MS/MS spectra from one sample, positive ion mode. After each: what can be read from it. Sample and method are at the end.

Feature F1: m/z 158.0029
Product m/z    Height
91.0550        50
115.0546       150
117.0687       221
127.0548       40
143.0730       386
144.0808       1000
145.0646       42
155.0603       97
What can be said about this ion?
Unassigned. Observed at 1.7 min.

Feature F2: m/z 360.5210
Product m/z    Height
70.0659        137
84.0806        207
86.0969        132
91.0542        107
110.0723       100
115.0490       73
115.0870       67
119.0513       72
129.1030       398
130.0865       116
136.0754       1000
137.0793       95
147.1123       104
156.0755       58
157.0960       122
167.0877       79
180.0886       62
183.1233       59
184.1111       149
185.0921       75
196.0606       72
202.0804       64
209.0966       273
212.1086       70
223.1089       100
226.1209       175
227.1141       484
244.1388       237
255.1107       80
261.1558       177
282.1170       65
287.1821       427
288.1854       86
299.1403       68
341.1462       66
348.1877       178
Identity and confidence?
Low-mass fragments fit 136.0754 C8H10NO+, 130.0865 C6H12NO2+, 115.0870 C5H11N2O+, 91.0542 C7H7+, 86.0969 C5H12N+, 84.0806 C5H10N+. Commonly read as 136.0754 (tyrosine immonium), 84.0806 (lysine or pipecolate immonium), though other structures fit. Observed at 2.4 min.

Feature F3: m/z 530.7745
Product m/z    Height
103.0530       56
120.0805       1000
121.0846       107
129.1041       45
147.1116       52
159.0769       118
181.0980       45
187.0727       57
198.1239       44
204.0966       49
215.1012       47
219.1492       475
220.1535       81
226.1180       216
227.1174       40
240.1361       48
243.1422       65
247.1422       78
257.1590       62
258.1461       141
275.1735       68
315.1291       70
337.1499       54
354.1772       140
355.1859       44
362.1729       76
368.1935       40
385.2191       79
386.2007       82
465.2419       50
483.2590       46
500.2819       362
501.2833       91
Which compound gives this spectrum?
Low-mass fragments fit 159.0769 C6H11N2O3+, 120.0805 C8H10N+. Commonly read as 120.0805 (phenylalanine immonium), though other structures fit. Observed at 2.6 min.

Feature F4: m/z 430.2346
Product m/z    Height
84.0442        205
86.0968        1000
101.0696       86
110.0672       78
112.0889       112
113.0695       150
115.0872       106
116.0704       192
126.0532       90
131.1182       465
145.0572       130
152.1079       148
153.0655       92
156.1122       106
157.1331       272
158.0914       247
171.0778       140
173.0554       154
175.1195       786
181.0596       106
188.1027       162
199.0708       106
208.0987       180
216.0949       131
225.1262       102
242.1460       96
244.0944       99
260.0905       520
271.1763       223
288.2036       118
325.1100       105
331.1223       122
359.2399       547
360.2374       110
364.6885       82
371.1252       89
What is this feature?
Low-mass fragments fit 173.0554 C6H9N2O4+, 153.0655 C7H9N2O2+, 131.1182 C6H15N2O+, 116.0704 C5H10NO2+, 115.0872 C5H11N2O+, 86.0968 C5H12N+, 84.0442 C4H6NO+. Commonly read as 86.0968 (leucine or isoleucine immonium), 84.0442 (glutamate or glutamine fragment), though other structures fit. Observed at 2.6 min.

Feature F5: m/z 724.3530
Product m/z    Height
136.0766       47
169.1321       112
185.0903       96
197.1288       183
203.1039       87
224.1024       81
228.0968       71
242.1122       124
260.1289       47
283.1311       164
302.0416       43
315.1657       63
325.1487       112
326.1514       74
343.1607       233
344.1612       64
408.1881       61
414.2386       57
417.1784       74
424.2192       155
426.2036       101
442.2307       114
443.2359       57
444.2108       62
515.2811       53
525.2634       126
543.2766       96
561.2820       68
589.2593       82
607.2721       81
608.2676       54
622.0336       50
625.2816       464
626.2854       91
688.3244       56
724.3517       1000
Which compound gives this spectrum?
C32H50N7O12+; most likely C32H49N7O12 as [M+H]+. No structure assigned. A better scan would help confirm this. (p = 0.82). Observed at 2.7 min.
Structure candidates for C32H49N7O12 [M+H]+, most likely first: CC(C)C(N)C(=O)N1CCCC1C(=O)NC(CO)C(=O)NCC(=O)NC(C(=O)NC(C(=O)NC(Cc1ccc(O)cc1)C(=O)O)C(C)O)C(C)O (in silico) (15%); something else (85%)
Peaks: m/z 136.0766 C8H10NO+; m/z 185.0903 C6H11N5O2+•; m/z 197.1288 C10H17N2O2+; m/z 203.1039 C9H11N6+; m/z 224.1024 C10H14N3O3+; m/z 228.0968 C7H12N6O3+•; m/z 242.1122 C8H14N6O3+•; m/z 260.1289 C15H18NO3+; m/z 283.1311 C14H15N6O+; m/z 325.1487 C13H25O9+; m/z 326.1514 C20H22O4+•; m/z 408.1881 C18H26N5O6+; m/z 414.2386 C23H32N3O4+; m/z 426.2036 C23H28N3O5+; m/z 442.2307 C19H32N5O7+; m/z 525.2634 C20H39N5O11+•; m/z 543.2766 C23H39N6O9+; m/z 589.2593 C24H39N5O12+•; m/z 607.2721 C27H39N6O10+; m/z 608.2676 C26H38N7O10+; m/z 625.2816 C27H41N6O11+ loss of C5H9NO; m/z 724.3517 C32H50N7O12+ precursor

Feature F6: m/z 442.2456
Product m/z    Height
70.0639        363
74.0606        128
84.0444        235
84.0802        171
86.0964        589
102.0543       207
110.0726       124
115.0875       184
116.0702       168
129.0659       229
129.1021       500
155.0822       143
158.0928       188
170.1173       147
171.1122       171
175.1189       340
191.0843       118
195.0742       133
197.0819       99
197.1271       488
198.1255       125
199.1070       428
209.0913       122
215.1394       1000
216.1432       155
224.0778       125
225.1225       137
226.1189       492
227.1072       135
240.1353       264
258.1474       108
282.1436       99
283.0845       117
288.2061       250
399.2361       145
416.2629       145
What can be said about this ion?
Low-mass fragments fit 170.1173 C9H16NO2+, 158.0928 C6H12N3O2+, 129.1021 C6H13N2O+, 129.0659 C5H9N2O2+, 116.0702 C5H10NO2+, 86.0964 C5H12N+, 84.0444 C4H6NO+, 74.0606 C3H8NO+. Commonly read as 86.0964 (leucine or isoleucine immonium), 84.0444 (glutamate or glutamine fragment), though other structures fit. Observed at 2.8 min.

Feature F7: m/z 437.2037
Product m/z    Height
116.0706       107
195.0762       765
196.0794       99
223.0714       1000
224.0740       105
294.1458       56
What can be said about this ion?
Tentative composition C20H29N4O7+. (p = 0.58). Observed at 2.8 min.
Peaks: m/z 116.0706 C5H10NO2+; m/z 195.0762 C9H11N2O3+; m/z 223.0714 C10H11N2O4+; m/z 294.1458 C14H20N3O4+

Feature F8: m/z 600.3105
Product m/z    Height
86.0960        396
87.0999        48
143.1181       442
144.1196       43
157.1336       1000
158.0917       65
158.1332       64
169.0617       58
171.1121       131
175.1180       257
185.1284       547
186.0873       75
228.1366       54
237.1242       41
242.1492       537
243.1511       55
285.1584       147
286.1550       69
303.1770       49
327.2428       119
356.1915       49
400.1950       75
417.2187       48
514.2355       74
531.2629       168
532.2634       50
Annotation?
Low-mass fragments fit 157.1336 C8H17N2O+, 143.1181 C7H15N2O+, 86.0960 C5H12N+. Commonly read as 86.0960 (leucine or isoleucine immonium), though other structures fit. Observed at 2.8 min.

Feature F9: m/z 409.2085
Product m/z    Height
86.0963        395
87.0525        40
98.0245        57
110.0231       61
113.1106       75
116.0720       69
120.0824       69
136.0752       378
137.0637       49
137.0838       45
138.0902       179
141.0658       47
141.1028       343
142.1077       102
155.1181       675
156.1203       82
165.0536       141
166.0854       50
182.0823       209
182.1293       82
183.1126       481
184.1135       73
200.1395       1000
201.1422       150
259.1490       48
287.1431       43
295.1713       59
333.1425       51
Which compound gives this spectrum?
[M+H]+ of C19H28N4O6; a weak lead is Asn-Leu-Tyr, CC(C)CC(NC(=O)C(N)CC(N)=O)C(=O)NC(Cc1ccc(O)cc1)C(=O)O or something close to it. Class: Polypeptides. (p = 0.52). Observed at 2.8 min.
Structure candidates for C19H28N4O6 [M+H]+, most likely first: Asn-Leu-Tyr, CC(C)CC(NC(=O)C(N)CC(N)=O)C(=O)NC(Cc1ccc(O)cc1)C(=O)O (42%); Asn-Ile-Tyr, CCC(C)C(NC(=O)C(N)CC(N)=O)C(=O)NC(Cc1ccc(O)cc1)C(=O)O (10%); something else (48%)
Peaks: m/z 86.0963 C5H12N+; m/z 98.0245 C4H4NO2+; m/z 110.0231 C5H4NO2+; m/z 136.0752 C8H10NO+; m/z 138.0902 C6H10N4+•; m/z 141.0658 C6H9N2O2+; m/z 141.1028 C7H13N2O+; m/z 155.1181 C8H15N2O+; m/z 165.0536 C7H7N3O2+•; m/z 182.1293 C9H16N3O+; m/z 183.1126 C9H15N2O2+; m/z 200.1395 C9H18N3O2+

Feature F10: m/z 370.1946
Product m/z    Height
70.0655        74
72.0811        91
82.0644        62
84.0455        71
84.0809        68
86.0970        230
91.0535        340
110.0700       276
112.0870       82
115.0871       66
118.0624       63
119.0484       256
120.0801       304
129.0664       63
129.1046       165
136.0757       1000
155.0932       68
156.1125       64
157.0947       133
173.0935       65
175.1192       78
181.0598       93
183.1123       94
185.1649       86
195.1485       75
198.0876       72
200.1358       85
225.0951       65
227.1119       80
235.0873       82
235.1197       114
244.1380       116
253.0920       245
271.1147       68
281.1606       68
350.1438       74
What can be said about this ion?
Low-mass fragments fit 155.0932 C6H11N4O+, 136.0757 C8H10NO+, 129.0664 C5H9N2O2+, 115.0871 C5H11N2O+, 112.0870 C5H10N3+, 84.0809 C5H10N+, 72.0811 C4H10N+, 70.0655 C4H8N+. Commonly read as 136.0757 (tyrosine immonium), though other structures fit. Observed at 2.8 min.

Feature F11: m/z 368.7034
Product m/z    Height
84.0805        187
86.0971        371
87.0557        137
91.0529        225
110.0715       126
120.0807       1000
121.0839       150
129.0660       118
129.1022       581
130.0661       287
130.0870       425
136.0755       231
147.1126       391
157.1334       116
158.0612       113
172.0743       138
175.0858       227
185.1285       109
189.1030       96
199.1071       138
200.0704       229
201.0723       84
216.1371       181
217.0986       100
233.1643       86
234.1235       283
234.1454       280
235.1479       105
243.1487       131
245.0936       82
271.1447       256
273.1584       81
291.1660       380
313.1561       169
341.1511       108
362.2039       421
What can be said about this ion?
Low-mass fragments fit 157.1334 C8H17N2O+, 147.1126 C6H15N2O2+, 136.0755 C8H10NO+, 129.1022 C6H13N2O+, 129.0660 C5H9N2O2+, 120.0807 C8H10N+, 110.0715 C5H8N3+, 87.0557 C3H7N2O+, 84.0805 C5H10N+. Commonly read as 136.0755 (tyrosine immonium), 120.0807 (phenylalanine immonium), 84.0805 (lysine or pipecolate immonium), though other structures fit. Observed at 2.8 min.

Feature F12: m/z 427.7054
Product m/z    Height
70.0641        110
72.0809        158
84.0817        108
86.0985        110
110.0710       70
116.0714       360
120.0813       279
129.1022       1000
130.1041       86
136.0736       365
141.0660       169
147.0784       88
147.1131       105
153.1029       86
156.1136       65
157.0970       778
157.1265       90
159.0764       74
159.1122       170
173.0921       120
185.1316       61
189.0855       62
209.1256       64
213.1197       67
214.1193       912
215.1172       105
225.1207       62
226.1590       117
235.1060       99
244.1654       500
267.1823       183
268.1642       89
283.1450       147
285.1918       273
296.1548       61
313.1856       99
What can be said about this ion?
Low-mass fragments fit 173.0921 C7H13N2O3+, 159.0764 C6H11N2O3+, 157.0970 C7H13N2O2+, 156.1136 C7H14N3O+, 147.1131 C6H15N2O2+, 141.0660 C6H9N2O2+, 129.1022 C6H13N2O+, 120.0813 C8H10N+, 110.0710 C5H8N3+, 72.0809 C4H10N+. Commonly read as 120.0813 (phenylalanine immonium), though other structures fit. Observed at 2.9 min.

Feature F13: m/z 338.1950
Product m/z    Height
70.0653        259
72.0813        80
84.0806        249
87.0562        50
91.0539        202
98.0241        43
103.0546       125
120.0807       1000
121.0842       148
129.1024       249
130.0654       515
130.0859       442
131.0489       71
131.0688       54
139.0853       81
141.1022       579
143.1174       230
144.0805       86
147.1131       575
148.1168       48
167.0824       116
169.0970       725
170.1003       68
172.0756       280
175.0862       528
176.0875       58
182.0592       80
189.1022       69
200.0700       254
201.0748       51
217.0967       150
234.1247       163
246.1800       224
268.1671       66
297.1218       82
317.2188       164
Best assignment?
Low-mass fragments fit 147.1131 C6H15N2O2+, 144.0805 C10H10N+, 143.1174 C7H15N2O+, 141.1022 C7H13N2O+, 130.0859 C6H12NO2+, 130.0654 C9H8N+, 129.1024 C6H13N2O+, 120.0807 C8H10N+, 103.0546 C8H7+, 91.0539 C7H7+, 84.0806 C5H10N+, 72.0813 C4H10N+, 70.0653 C4H8N+. Commonly read as 130.0654 (indole methylene), 120.0807 (phenylalanine immonium), 91.0539 (benzyl or tropylium), though other structures fit. Observed at 2.9 min.

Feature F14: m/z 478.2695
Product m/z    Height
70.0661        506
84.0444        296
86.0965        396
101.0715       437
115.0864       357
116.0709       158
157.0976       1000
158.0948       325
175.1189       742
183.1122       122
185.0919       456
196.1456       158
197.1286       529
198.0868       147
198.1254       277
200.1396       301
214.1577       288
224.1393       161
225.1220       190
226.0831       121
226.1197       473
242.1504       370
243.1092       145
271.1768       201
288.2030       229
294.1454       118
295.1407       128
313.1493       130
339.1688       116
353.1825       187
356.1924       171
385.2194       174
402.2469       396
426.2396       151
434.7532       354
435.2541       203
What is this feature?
Low-mass fragments fit 157.0976 C7H13N2O2+, 116.0709 C5H10NO2+, 115.0864 C5H11N2O+, 101.0715 C4H9N2O+, 86.0965 C5H12N+, 84.0444 C4H6NO+. Commonly read as 86.0965 (leucine or isoleucine immonium), 84.0444 (glutamate or glutamine fragment), though other structures fit. Observed at 2.9 min.

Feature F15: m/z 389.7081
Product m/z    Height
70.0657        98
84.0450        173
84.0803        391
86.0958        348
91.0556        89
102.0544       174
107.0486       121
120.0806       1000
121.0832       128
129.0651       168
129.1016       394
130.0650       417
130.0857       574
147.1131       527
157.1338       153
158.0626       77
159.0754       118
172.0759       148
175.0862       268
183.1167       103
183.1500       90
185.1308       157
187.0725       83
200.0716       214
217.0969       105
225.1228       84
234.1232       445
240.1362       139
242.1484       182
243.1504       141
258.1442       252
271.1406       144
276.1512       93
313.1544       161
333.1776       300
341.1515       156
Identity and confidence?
Low-mass fragments fit 157.1338 C8H17N2O+, 147.1131 C6H15N2O2+, 130.0650 C9H8N+, 120.0806 C8H10N+. Commonly read as 130.0650 (indole methylene), 120.0806 (phenylalanine immonium), though other structures fit. Observed at 2.9 min.

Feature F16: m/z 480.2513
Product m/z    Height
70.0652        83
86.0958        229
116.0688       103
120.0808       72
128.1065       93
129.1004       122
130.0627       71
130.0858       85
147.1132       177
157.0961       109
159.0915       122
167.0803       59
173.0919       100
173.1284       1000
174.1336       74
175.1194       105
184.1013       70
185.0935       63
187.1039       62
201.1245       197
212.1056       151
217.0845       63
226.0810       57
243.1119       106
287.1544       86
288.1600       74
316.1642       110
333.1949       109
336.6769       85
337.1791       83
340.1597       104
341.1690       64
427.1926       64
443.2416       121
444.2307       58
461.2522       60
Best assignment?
Low-mass fragments fit 173.1284 C8H17N2O2+, 173.0919 C7H13N2O3+, 159.0915 C10H11N2+, 147.1132 C6H15N2O2+, 130.0858 C6H12NO2+, 120.0808 C8H10N+, 70.0652 C4H8N+. Observed at 3.0 min.

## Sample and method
Source: Acinonyx jubatus
Acquired on: maXis
Study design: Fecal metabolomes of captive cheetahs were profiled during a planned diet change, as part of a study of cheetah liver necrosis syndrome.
Run details: extract: 50% methanol; treatment: beef-only diet; material: feces; method: C18 UHPLC, maXis Q-TOF, positive mode
Title: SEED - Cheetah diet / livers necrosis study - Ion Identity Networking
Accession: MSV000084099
